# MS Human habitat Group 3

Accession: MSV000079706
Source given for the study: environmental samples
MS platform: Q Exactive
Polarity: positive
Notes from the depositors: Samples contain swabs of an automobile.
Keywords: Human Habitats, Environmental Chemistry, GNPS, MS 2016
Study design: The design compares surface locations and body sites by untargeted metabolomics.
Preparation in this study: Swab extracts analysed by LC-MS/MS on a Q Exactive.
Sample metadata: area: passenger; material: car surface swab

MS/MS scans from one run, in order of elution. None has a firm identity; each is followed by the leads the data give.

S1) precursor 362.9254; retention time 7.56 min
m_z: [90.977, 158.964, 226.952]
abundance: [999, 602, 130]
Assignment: Reads as salt cluster ion (C5H5O10Na6+). Estimated probability 0.94.

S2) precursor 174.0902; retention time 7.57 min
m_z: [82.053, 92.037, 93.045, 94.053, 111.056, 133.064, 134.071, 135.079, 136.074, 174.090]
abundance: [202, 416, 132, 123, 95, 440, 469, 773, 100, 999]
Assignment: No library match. No confident formula. Low-mass fragments fit 134.071 C7H8N3+.

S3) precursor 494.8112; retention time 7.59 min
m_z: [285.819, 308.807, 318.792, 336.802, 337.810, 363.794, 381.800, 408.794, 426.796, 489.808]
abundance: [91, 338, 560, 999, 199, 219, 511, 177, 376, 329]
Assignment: Likely inorganic or metal-containing ion. Estimated probability 0.80.

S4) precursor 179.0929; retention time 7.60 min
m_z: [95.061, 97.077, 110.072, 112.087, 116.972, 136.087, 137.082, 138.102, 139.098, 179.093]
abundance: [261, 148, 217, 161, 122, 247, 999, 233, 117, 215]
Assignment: C8H11N4O+; most likely C8H10N4O as [M+H]+. No structure assigned. Estimated probability 0.83.
Assigned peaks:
  95.061 C5H7N2+ (C3H4N2O lost)
  97.077 C5H9N2+ (C3H2N2O lost)
  110.072 C5H8N3+ (C3H3NO lost)
  112.087 C5H10N3+ (C3HNO lost)
  136.087 C7H10N3+ (HNCO lost)
  137.082 C6H9N4+ (C2H2O lost)
  179.093 C8H11N4O+ precursor

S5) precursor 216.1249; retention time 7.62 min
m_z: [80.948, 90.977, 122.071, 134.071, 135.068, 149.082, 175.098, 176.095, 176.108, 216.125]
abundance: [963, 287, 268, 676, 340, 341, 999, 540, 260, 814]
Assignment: Best ion formula, uncertain: C11H14N5+. The call may need more than this one scan.

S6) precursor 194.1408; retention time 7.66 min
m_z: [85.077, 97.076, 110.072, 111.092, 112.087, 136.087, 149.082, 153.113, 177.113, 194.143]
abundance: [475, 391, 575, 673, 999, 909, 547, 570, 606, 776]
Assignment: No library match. No confident formula. Mass differences fit C2H7N to 149.082. Low-mass fragments fit 153.113 C7H13N4+, 149.082 C7H9N4+, 136.087 C7H10N3+, 112.087 C5H10N3+, 111.092 C6H11N2+, 110.072 C5H8N3+, 97.076 C5H9N2+, 85.077 C4H9N2+. Possible markers: 110.072 (histidine immonium).

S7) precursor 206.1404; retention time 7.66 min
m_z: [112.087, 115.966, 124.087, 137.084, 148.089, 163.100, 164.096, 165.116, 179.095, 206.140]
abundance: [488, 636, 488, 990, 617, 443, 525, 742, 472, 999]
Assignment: Best ion formula, uncertain: C10H16N5+. A better scan would help confirm this. Much of the strong signal is not assigned to this ion.

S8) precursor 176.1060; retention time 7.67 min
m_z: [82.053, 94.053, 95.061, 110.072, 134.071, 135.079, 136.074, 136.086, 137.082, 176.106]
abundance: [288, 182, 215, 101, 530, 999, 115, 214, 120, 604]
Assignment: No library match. No confident formula. Low-mass fragments fit 137.082 C6H9N4+, 134.071 C7H8N3+, 110.072 C5H8N3+.

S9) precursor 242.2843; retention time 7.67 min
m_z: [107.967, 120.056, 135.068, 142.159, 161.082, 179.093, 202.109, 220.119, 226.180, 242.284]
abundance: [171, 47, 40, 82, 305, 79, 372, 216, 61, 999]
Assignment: Best ion formula, uncertain: C16H36N+. Much of the strong signal is not assigned to this ion.

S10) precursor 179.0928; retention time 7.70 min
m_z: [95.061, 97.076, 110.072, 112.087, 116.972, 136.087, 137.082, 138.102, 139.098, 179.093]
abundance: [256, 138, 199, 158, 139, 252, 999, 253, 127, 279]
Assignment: C8H11N4O+; most likely C8H10N4O as [M+H]+. No structure assigned. Estimated probability 0.83.
Assigned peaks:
  95.061 C5H7N2+ (C3H4N2O lost)
  97.076 C5H9N2+ (C3H2N2O lost)
  110.072 C5H8N3+ (C3H3NO lost)
  112.087 C5H10N3+ (C3HNO lost)
  136.087 C7H10N3+ (HNCO lost)
  137.082 C6H9N4+ (C2H2O lost)
  179.093 C8H11N4O+ precursor

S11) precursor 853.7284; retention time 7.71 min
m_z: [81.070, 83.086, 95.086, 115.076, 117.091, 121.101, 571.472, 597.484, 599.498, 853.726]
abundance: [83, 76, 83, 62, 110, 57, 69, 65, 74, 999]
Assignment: Best ion formula, uncertain: C53H98NaO6+.
Assigned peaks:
  81.070 C6H9+
  83.086 C6H11+
  95.086 C7H11+
  115.076 C6H11O2+
  117.091 C6H13O2+
  853.726 C53H98NaO6+ precursor

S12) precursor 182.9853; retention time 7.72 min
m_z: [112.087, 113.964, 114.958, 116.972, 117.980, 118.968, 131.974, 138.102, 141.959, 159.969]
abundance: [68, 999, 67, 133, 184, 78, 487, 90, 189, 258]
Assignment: Likely inorganic or metal-containing ion. Estimated probability 0.80.

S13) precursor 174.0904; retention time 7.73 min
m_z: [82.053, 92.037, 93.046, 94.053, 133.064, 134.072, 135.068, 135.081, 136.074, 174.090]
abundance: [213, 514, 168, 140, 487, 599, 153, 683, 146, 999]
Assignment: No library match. No confident formula. Low-mass fragments fit 134.072 C7H8N3+.

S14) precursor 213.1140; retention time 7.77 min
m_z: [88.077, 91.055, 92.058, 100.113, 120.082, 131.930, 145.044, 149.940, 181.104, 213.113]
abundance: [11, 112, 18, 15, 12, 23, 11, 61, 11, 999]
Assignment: Likely inorganic or metal-containing ion. A better scan would help confirm this. Estimated probability 0.78.

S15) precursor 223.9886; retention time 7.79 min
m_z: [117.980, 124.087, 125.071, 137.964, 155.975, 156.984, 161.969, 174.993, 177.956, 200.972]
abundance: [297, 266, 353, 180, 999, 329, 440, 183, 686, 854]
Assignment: Likely inorganic or metal-containing ion. Estimated probability 0.80.
